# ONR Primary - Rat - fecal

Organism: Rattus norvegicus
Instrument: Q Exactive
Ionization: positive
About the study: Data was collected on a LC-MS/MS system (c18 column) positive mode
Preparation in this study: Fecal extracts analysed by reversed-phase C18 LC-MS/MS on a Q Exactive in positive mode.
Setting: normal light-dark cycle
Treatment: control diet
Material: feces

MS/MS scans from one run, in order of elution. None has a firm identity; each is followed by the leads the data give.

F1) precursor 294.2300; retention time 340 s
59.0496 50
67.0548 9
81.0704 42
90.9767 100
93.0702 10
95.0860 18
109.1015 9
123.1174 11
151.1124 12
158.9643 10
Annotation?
Low-mass fragments fit 93.0702 C7H9+, 81.0704 C6H9+, 67.0548 C5H7+, 59.0496 C3H7O+.

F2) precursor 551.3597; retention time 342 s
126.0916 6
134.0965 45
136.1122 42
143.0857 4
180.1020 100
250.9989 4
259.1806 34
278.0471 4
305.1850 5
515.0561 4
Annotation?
Low-mass fragments fit 136.1122 C9H14N+, 134.0965 C9H12N+, 126.0916 C7H12NO+.

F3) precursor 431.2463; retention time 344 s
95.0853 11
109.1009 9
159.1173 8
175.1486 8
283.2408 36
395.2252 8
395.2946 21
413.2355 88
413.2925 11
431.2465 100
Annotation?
Precursor loses H2O to 413.2355. Low-mass fragments fit 159.1173 C12H15+, 109.1009 C8H13+, 95.0853 C7H11+.

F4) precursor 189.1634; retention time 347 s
93.0700 13 C7H9+ loss of C7H12
95.0860 28 C7H11+ loss of C7H10
107.0861 18 C8H11+ loss of C6H10
119.0861 14 C9H11+ loss of C5H10
133.1014 29 C10H13+ loss of C4H8
147.1174 43 C11H15+ loss of C3H6
149.0238 66
161.1325 41 C12H17+ loss of C2H4
174.1038 16
189.1635 100 C14H21+ precursor
What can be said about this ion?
The ion is C14H21+. Estimated probability 1.00.
Structure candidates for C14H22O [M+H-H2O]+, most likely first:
C=C(C)C1CCC2(C)CCC(O)C=C2C1 7%
CC1(O)CCC2C=CCC3C(C21)C3(C)C (in silico) 3%
CC1=CC2(C=CC(C)O2)C(C(C)C)CC1 3%
none of these 87%

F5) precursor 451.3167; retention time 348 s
58.9291 6
60.0448 6 C2H6NO+
61.0401 100
109.1015 7 C8H13+
355.2633 14 C24H35O2+ loss of CH8N2O3
373.2736 15 C24H37O3+ loss of CH6N2O2
386.8972 8
What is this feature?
Ion C25H43N2O5+, likely [M+H]+ of C25H42N2O5; structure open. A better scan would help confirm this. Estimated probability 0.77.
Structure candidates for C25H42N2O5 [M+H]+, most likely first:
CC(CCC(=O)O)C1CCC2C3C(O)CC4CC(NC(N)=O)CCC4(C)C3CC(O)C12C (in silico) 12%
none of these 88%

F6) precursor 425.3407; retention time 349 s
69.0706 8 C5H9+
90.9767 13
95.0856 11 C7H11+
107.0854 9 C8H11+
109.1011 11 C8H13+
149.0962 100 C10H13O+
151.0751 10 C9H11O2+
189.1278 38 C13H17O+
220.9347 8
425.3420 9 C29H45O2+ precursor
Annotation?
[M+H]+ of C29H44O2; best candidate, uncertain: alpha-Tocotrienol, CC(C)=CCCC(C)=CCCC(C)=CCCC1(C)CCc2c(C)c(O)c(C)c(C)c2O1. Class: Prenol lipids. Estimated probability 0.61.
Structure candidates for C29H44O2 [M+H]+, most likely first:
alpha-Tocotrienol, CC(C)=CCCC(C)=CCCC(C)=CCCC1(C)CCc2c(C)c(O)c(C)c(C)c2O1 61%
none of these 39%

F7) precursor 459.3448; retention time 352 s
81.0701 7 C6H9+
93.9432 7
105.0702 7 C8H9+
107.0855 24 C8H11+
121.1008 8 C9H13+
149.0960 15 C10H13O+
159.1167 7 C12H15+
213.0139 9
441.3376 12 C29H45O3+ loss of H2O
459.3480 100 C29H47O4+ precursor
Annotation?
The ion is C29H47O4+. A better scan would help confirm this. Estimated probability 0.92.
Structure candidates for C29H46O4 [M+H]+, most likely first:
CC(C)CCCC(C)C1CCC2C3C(=O)C=C4CC(O)(CC(=O)O)CCC4(C)C3CCC12C 12%
none of these 88%

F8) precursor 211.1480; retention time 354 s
57.0703 3
81.0702 3
85.0281 3
88.9528 13
99.0442 7
128.9506 29
146.9613 19
155.0856 100 C12H11+ loss of C4H8
169.1001 6
211.1482 25 C16H19+ precursor
Which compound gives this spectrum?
The ion is C16H19+. A better scan would help confirm this. Estimated probability 0.96.
